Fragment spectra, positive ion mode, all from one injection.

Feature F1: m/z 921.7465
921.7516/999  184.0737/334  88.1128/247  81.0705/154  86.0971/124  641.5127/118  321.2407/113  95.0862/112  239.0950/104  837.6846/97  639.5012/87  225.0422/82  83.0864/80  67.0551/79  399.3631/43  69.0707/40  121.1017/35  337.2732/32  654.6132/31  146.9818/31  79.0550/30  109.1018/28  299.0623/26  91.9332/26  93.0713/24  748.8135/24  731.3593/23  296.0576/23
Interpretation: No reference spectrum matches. No formula scored well. By mass alone: 121.1017 C9H13+, 109.1018 C8H13+, 95.0862 C7H11+, 93.0713 C7H9+, 88.1128 C5H14N+, 86.0971 C5H12N+, 83.0864 C6H11+, 81.0705 C6H9+, 79.0550 C6H7+, 69.0707 C5H9+, 67.0551 C5H7+. Retention time: 896 s.

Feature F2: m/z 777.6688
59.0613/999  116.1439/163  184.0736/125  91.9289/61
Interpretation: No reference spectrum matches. No formula scored well. By mass alone: 116.1439 C7H18N+, 59.0613 C2H7N2+. Retention time: 906 s.

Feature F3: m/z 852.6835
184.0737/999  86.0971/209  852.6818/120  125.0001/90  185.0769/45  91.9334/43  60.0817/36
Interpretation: A weak lead: PC O-42:4, C50H94NO7P, [M+H]+. (p = 0.68). Retention time: 912 s.
Peak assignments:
  m/z 852.6818 precursor
  m/z 184.0737 C5H15NO4P+
  m/z 125.0001 C2H6O4P+
  m/z 86.0971 C5H12N+

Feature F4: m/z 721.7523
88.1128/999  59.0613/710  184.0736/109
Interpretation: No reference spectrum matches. Tentative formulas, best first: C47H97N2O2+ (79% of fragment height). Assuming C47H97N2O2+: fragments: 88.1128 C5H14N+, 59.0613 C2H7N2+. Retention time: 904 s.

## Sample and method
Organism: Homo sapiens
MS platform: Q-Exactive
Preparation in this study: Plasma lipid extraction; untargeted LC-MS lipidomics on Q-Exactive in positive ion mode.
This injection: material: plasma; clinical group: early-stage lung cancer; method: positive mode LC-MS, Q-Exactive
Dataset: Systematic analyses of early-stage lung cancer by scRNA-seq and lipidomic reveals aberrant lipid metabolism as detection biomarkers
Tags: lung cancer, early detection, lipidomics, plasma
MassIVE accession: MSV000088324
